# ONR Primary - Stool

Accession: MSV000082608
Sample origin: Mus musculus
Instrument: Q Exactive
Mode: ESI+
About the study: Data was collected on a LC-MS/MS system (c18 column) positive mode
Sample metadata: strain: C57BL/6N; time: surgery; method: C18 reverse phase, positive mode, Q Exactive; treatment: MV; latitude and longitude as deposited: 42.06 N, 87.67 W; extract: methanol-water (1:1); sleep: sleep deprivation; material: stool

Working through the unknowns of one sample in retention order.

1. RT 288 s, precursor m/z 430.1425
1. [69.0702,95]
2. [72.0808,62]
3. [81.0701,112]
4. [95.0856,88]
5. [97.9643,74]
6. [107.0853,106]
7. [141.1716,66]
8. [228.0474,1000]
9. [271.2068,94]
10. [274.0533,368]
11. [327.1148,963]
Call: Formula candidates: C21H24N3O5S+ (83% of fragment height). The first would be C21H23N3O5S as [M+H]+. Under C21H24N3O5S+: fragment formulas: 327.1148 C18H19N2O2S+, 274.0533 C14H12NO3S+, 228.0474 C13H10NOS+, 107.0853 C8H11+, 95.0856 C7H11+, 81.0701 C6H9+, 72.0808 C4H10N+, 69.0702 C5H9+. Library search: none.

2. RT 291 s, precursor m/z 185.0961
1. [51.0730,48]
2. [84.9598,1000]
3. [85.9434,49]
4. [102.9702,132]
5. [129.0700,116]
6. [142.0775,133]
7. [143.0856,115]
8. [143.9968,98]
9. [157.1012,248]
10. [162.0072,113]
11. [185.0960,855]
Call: Tentative composition C13H13O+. This spectrum alone may not be enough to confirm it.

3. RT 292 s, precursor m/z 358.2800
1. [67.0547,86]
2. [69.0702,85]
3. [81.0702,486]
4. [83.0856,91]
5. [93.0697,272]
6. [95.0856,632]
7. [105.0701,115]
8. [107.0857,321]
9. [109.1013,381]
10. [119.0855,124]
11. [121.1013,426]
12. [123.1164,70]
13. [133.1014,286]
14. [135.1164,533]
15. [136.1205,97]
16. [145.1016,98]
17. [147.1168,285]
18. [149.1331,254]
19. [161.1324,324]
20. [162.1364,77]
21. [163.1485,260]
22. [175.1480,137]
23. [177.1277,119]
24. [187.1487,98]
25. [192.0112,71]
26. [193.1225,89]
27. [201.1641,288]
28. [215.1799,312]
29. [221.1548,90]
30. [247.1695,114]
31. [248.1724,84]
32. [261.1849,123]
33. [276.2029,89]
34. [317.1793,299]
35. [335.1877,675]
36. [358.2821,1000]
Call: Small ions: 147.1168 C11H15+, 145.1016 C11H13+, 135.1164 C10H15+, 133.1014 C10H13+, 123.1164 C9H15+, 121.1013 C9H13+, 119.0855 C9H11+, 109.1013 C8H13+, 107.0857 C8H11+, 105.0701 C8H9+, 95.0856 C7H11+, 93.0697 C7H9+, 83.0856 C6H11+, 81.0702 C6H9+, 69.0702 C5H9+, 67.0547 C5H7+. Formula: undetermined. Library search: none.
